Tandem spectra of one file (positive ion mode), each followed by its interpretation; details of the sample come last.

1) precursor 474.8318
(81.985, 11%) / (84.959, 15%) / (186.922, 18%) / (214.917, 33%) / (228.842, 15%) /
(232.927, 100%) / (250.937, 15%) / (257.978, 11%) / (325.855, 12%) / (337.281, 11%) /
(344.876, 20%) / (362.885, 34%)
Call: Likely inorganic or metal-containing ion. RT 819 s. CE 35.

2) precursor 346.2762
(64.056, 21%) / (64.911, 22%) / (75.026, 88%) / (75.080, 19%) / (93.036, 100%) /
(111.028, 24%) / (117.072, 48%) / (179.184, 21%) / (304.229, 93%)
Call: Ranked ion formulas (unconfirmed): C19H40NO2S+, score 0.35. Mass differences fit C3H6 to 304.229. RT 819 s. CE 35.

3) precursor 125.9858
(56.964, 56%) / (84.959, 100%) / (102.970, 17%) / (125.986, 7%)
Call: Probably not a sample metabolite as such: calcium adduct ion, CaC3H4NO2+. RT 819 s. CE 35.

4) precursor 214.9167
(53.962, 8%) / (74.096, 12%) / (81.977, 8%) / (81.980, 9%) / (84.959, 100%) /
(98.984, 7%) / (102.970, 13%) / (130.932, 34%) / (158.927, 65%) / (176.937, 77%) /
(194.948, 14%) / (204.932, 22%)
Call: Likely inorganic or metal-containing ion. RT 819 s. CE 35.

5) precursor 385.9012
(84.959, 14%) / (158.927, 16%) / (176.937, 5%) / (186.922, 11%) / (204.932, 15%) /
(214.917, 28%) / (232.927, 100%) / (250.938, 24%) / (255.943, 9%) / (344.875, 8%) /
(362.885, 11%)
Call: Likely inorganic or metal-containing ion. RT 819 s. CE 35.

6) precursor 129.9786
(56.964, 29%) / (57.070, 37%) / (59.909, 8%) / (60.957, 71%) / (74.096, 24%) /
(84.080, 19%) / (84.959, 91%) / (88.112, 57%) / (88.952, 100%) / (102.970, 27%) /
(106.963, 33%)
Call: Likely inorganic or metal-containing ion. The spectrum may be mixed. RT 820 s. CE 35.

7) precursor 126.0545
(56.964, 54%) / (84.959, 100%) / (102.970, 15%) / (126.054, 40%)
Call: Ion formula C6H8NO2+; adduct and structure open. A better scan would help confirm this. Much of the strong signal is not assigned to this ion. The spectrum may be mixed. RT 820 s. CE 35.

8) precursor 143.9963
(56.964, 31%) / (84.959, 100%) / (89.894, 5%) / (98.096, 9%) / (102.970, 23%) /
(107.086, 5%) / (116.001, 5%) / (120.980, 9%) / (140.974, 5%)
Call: Likely inorganic or metal-containing ion. RT 820 s. CE 35.

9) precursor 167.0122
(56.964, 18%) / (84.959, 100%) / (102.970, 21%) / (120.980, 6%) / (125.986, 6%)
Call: Likely inorganic or metal-containing ion. RT 820 s. CE 35.

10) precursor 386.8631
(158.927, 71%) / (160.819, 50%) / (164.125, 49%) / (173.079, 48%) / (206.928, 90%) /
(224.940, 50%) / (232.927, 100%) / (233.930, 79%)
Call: Likely inorganic or metal-containing ion. RT 820 s. CE 35.

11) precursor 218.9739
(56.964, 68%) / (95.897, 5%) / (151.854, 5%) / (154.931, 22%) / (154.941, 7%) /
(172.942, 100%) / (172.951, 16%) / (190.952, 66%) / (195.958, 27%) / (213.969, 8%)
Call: Likely inorganic or metal-containing ion. RT 820 s. CE 35.

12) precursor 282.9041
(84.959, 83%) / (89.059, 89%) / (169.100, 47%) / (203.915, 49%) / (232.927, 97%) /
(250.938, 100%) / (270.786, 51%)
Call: Likely inorganic or metal-containing ion. RT 820 s. CE 35.

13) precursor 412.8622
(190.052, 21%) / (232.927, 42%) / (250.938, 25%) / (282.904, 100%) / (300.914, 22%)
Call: Likely inorganic or metal-containing ion. RT 820 s. CE 35.

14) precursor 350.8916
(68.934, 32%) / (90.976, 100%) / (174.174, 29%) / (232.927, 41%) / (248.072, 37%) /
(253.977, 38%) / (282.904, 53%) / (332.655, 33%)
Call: Likely inorganic or metal-containing ion. RT 821 s. CE 35.

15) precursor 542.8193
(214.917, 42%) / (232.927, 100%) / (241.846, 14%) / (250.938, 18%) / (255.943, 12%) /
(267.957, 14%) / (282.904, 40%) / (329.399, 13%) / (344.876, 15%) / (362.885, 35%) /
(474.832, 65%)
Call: Likely inorganic or metal-containing ion. RT 821 s. CE 35.

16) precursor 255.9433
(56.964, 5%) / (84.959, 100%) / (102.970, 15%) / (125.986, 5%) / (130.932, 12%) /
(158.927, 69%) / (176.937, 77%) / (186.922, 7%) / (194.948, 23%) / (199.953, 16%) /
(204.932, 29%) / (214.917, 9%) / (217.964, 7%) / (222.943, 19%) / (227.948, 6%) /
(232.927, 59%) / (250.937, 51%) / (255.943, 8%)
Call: Likely inorganic or metal-containing ion. RT 821 s. CE 35.

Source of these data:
Acquired on: Obitrap ID-X Tribrid
Study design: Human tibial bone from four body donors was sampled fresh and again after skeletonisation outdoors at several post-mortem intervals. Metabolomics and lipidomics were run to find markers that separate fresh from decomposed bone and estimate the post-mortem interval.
Sample metadata: method: HILIC, positive ESI, metabolomics; run type: pooled QC; material: Bone
Dataset: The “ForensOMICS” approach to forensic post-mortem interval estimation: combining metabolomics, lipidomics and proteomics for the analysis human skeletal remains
